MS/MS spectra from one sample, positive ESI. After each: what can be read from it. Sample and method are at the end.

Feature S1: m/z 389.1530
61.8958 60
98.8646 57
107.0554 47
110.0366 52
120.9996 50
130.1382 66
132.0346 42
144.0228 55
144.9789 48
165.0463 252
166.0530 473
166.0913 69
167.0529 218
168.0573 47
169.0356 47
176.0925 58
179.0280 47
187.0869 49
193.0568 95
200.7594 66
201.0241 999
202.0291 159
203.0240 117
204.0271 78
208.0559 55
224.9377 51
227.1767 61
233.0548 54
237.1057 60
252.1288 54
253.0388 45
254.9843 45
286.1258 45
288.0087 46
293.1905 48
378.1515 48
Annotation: Candidate ion formulas, none certain: C20H25N2O4S+ 0.62. If right, neutral C20H24N2O4S, [M+H]+. If C20H25N2O4S+: main product ions: 286.1258 C17H20NOS+, 237.1057 C12H17N2OS+, 233.0548 C11H9N2O4+, 187.0869 C11H11N2O+, 179.0280 C8H7N2OS+, 176.0925 C7H14NO4+, 167.0529 C9H11OS+, 166.0530 C5H12NO3S+. Elutes at 4.1 min.

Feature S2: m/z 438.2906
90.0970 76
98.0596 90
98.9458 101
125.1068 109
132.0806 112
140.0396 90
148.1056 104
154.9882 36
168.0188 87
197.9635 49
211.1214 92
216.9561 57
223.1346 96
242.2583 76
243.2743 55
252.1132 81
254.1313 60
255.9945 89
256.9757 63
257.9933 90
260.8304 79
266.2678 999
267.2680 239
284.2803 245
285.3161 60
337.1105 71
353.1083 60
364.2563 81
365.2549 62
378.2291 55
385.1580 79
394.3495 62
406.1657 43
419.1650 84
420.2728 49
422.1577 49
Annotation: Fragments with one fitting formula: 132.0806 C9H10N+, 125.1068 C7H13N2+. Elutes at 5.6 min.

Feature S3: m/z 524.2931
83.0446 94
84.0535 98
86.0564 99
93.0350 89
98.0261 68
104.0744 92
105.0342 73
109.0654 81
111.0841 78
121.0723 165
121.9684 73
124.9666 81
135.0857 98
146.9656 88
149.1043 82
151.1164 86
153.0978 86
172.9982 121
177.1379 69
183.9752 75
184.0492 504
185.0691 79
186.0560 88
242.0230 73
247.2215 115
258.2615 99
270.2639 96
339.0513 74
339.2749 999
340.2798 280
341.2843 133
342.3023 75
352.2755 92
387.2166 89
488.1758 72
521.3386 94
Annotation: Fragments with one fitting formula: 109.0654 C7H9O+. Elutes at 5.4 min.

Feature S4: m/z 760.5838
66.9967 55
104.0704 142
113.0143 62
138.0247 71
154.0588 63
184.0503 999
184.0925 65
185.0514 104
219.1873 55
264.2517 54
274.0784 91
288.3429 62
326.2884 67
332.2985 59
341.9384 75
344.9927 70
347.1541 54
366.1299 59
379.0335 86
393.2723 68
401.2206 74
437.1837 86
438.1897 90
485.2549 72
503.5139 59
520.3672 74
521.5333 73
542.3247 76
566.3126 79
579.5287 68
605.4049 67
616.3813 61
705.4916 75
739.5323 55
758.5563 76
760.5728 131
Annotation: Ion formula probably C42H83NO8P+. Elutes at 5.3 min.

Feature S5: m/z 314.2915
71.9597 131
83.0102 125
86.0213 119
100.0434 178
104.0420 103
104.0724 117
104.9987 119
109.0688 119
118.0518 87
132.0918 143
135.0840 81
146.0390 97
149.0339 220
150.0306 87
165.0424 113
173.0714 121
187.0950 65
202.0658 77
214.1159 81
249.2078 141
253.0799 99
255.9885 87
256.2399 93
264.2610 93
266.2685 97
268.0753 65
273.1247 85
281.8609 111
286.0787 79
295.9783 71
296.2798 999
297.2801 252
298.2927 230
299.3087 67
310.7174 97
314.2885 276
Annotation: Precursor loses H2O to 296.2798. Elutes at 5.4 min.

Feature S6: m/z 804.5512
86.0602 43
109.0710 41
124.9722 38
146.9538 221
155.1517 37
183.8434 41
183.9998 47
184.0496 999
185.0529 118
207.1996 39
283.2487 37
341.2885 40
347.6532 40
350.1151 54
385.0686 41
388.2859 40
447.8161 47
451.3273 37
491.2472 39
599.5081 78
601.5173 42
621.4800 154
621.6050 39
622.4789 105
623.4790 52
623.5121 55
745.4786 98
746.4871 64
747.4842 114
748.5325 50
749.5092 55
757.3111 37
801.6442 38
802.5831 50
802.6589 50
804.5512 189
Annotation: A weak lead: PC O-36:5;O, C44H80NO8P, [M+Na]+. Elutes at 7.0 min.
Assigned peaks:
  m/z 804.5512 C44H80NNaO8P+ (precursor)
  m/z 748.5325 C43H75NO7P+ loss of CH5NaO
  m/z 747.4842 C40H71NNaO8P+•
  m/z 745.4786 C41H71NaO8P+ loss of C3H9N
  m/z 388.2859 C24H38NO3+
  m/z 86.0602 C4H8NO+

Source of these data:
Organism: Homo sapiens
Mass spectrometer: maXis
Study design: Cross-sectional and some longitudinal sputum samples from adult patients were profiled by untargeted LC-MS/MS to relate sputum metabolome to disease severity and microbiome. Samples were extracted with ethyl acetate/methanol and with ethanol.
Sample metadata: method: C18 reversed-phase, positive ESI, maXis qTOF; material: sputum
Study: Cross Sectional CF Sputum Samples
Keywords: cystic fibrosis, sputum
